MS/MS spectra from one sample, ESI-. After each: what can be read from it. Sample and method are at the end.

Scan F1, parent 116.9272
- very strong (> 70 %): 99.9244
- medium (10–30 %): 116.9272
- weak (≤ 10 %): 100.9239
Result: Likely inorganic or metal-containing ion. Confidence 0.65. tR 292 s. Collision energy 60.

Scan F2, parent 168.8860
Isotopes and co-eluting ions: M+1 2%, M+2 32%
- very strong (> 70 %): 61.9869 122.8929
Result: Likely inorganic or metal-containing ion. A better scan would help confirm this. Confidence 0.74. tR 293 s. Collision energy 60.

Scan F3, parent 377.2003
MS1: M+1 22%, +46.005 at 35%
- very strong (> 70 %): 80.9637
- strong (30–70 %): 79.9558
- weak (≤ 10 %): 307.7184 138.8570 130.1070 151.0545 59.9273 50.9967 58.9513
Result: Tentative composition C18H33O6S-. A better scan would help confirm this. tR 294 s. Collision energy 60.

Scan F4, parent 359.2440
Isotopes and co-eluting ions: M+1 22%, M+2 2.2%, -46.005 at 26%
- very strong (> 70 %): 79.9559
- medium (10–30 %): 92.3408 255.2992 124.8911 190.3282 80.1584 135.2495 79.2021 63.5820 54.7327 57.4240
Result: Tentative composition C19H35O6-. Some main peaks are unassigned, so the spectrum may be mixed. tR 297 s. Collision energy 60.

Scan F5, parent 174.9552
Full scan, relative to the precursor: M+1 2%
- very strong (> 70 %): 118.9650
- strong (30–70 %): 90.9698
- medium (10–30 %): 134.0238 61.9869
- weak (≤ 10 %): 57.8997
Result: Likely inorganic or metal-containing ion. Confidence 0.80. tR 297 s. Collision energy 60.

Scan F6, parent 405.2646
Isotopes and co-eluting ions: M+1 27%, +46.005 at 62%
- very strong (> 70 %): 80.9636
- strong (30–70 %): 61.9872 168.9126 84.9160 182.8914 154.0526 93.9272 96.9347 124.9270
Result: Tentative composition C24H37O5-. A better scan would help confirm this. Some main peaks are unassigned, so the spectrum may be mixed. tR 299 s. Collision energy 60.

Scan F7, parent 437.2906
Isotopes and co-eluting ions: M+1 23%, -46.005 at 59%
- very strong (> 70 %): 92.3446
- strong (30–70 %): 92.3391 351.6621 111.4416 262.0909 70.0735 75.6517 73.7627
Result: The ion is C25H41O6-. A better scan would help confirm this. Some main peaks are unassigned, so the spectrum may be mixed. tR 299 s. Collision energy 60.

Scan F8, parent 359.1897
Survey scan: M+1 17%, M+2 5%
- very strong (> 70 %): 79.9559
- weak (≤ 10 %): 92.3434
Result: Tentative composition C18H31O5S-. This ion alone may not settle the call. tR 301 s. Collision energy 60.

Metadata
Species: Rattus norvegicus
MS platform: Thermo Q Exactive Orbitrap
Preparation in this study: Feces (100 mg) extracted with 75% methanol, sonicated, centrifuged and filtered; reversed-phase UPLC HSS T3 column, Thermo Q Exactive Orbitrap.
Time: 2 weeks
Material: feces
Treatment: normal saline (CCl4 model control)
Health: CCl4-induced liver fibrosis
Run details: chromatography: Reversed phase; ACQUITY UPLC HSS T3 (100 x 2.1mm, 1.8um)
Data set: Bashaga Mongolian medicine anti-liver based on ' intestinal flora-tryptophan metabolism-liver axis ' Study on the mechanism of fiber action
